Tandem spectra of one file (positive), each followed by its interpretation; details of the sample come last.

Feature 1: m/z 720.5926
720.5902 999 (C40H83NO7P+ precursor)
184.0735 257 (C5H15NO4P+)
579.5334 130 (C37H71O4+ loss of C3H12NO3P)
Call: Likely the lipid PC O-32:0 (C40H82NO7P, [M+H]+). tR 434 s.

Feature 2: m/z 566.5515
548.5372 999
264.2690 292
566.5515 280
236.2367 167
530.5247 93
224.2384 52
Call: Best ion formula, uncertain: C36H72NO3+. This ion alone may not settle the call. tR 451 s.

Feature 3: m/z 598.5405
563.5053 999 (C36H67O4+ loss of H2O + NH3)
598.5400 348 (C36H72NO5+ precursor)
581.5195 144
313.2788 50
Call: C36H72NO5+; most likely C36H68O5 as [M+NH4]+. No structure assigned. tR 469 s.

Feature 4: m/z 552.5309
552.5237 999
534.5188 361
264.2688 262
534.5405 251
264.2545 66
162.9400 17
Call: Reads as inorganic or metal-containing ion. tR 471 s.

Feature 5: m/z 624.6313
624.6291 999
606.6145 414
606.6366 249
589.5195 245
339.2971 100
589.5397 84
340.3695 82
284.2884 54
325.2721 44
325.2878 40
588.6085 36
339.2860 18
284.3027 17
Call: The ion is C40H82NO3+. tR 486 s.

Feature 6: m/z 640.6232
640.6230 999 (C40H82NO4+ precursor)
622.6133 373 (C40H80NO3+ loss of H2O)
605.5429 224
604.6062 35 (C40H78NO2+ loss of 2 H2O)
282.2797 27 (C18H36NO+)
300.2919 27
340.2896 26
318.3022 20 (C18H40NO3+)
264.2688 18 (C18H34N+)
623.3138 17
Call: Tentatively the lipid Cer 40:0;O3 (C40H81NO4, [M+H]+). tR 496 s.

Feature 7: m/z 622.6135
604.6019 999 (C40H78NO2+ loss of H2O)
622.6140 316 (C40H80NO3+ precursor)
236.2368 258 (C16H30N+)
264.2673 87 (C18H34N+)
586.5944 85 (C40H76NO+ loss of 2 H2O)
Call: Tentatively the lipid Cer 40:1;O2 (C40H79NO3, [M+H]+). tR 514 s.

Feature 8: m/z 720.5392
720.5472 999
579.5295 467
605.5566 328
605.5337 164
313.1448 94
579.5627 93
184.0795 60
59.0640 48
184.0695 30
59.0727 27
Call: Best ion formula, uncertain: C39H77NO8P+. The selected precursor is its M+2 isotope peak. tR 517 s.

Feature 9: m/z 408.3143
149.0239 999 (C8H5O3+)
391.2833 612 (C24H39O4+ loss of NH3)
167.0331 193 (C8H7O4+)
279.1765 98
279.1503 67
113.1339 42
Call: C24H42NO4+; most likely C24H38O4 as [M+NH4]+. No structure assigned. tR 537 s.
Possible structures for C24H38O4 [M+NH4]+ (probability): Bis(2-ethylhexyl) terephthalate, CCCCC(CC)COC(=O)c1ccc(C(=O)OCC(CC)CCCC)cc1 (30%); bis(2-ethylhexyl) benzene-1,3-dicarboxylate, CCCCC(CC)COC(=O)c1cccc(C(=O)OCC(CC)CCCC)c1 (9%); dioctyl benzene-1,4-dicarboxylate, CCCCCCCCOC(=O)c1ccc(C(=O)OCCCCCCCC)cc1 (6%); bis(6-methylheptyl) benzene-1,3-dicarboxylate, CC(C)CCCCCOC(=O)c1cccc(C(=O)OCCCCCC(C)C)c1 (4%); dioctyl benzene-1,3-dicarboxylate, CCCCCCCCOC(=O)c1cccc(C(=O)OCCCCCCCC)c1 (4%); not listed (47%)

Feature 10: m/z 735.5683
735.5649 999 (C49H76NaO3+ precursor)
370.3553 102
369.3508 89
367.2232 37 (C22H32NaO3+)
672.5872 32
717.6608 21
349.2090 17
576.5068 16
184.0706 14
552.5011 13
439.3791 7
161.1337 7
189.1687 6
185.0757 6
Call: Likely the lipid CE 22:6;O (C49H76O3, [M+Na]+). This ion alone may not settle the call. tR 553 s.

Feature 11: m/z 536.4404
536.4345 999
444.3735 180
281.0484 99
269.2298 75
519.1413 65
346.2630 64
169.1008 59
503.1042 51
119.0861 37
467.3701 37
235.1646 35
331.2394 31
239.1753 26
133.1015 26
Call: Low-mass fragments fit 169.1008 C13H13+, 133.1015 C10H13+, 119.0861 C9H11+. tR 569 s.

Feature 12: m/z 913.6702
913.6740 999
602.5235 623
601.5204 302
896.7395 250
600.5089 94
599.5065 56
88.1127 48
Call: Best ion formula, uncertain: C57H94KO6+. This ion alone may not settle the call. tR 585 s.

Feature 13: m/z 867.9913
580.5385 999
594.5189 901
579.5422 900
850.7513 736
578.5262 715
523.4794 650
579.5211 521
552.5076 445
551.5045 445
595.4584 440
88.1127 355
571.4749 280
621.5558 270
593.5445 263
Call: Low-mass fragments fit 88.1127 C5H14N+. tR 603 s.

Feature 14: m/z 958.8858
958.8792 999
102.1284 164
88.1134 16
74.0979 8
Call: Best ion formula, uncertain: C61H116NO6+. A better scan would help confirm this. tR 629 s.

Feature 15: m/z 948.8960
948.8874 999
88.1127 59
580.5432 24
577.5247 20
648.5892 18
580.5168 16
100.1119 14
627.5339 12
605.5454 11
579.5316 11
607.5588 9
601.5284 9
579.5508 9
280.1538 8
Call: Low-mass fragments fit 100.1119 C6H14N+, 88.1127 C5H14N+. tR 654 s.

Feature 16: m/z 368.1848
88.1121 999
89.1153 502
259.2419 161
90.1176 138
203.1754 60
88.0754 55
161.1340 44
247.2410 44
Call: Low-mass fragments fit 88.1121 C5H14N+, 88.0754 C4H10NO+. tR 660 s.

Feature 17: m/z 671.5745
671.5742 999 (C45H76NaO2+ precursor)
370.3555 388
369.3515 295
303.2296 32 (C18H32NaO2+)
Call: Tentatively the lipid CE 18:2 (C45H76O2, [M+Na]+). tR 676 s.

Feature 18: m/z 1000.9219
1000.9218 999 (C64H122NO6+ precursor)
701.6384 124
703.6613 107 (C46H87O4+)
601.5165 95 (C39H69O4+)
983.8988 24 (C64H119O6+ loss of NH3)
603.5369 19 (C39H71O4+)
942.8757 11
615.5330 10 (C40H71O4+)
575.5056 9 (C37H67O4+)
699.6512 7 (C43H87O6+)
673.6095 7
940.7744 6
997.7124 5
Call: The ion is C64H122NO6+. tR 689 s.

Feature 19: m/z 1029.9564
1029.9557 999 (C65H125N2O6+ precursor)
1019.8879 76
730.6930 65 (C44H92NO6+)
729.6690 43 (C43H89N2O6+)
59.0623 6
Call: The ion is C65H125N2O6+. This ion alone may not settle the call. tR 700 s.

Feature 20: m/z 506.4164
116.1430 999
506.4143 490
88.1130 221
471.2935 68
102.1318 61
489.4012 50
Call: Low-mass fragments fit 116.1430 C7H18N+, 88.1130 C5H14N+. tR 734 s.

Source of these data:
Run type: pooled QC
Title: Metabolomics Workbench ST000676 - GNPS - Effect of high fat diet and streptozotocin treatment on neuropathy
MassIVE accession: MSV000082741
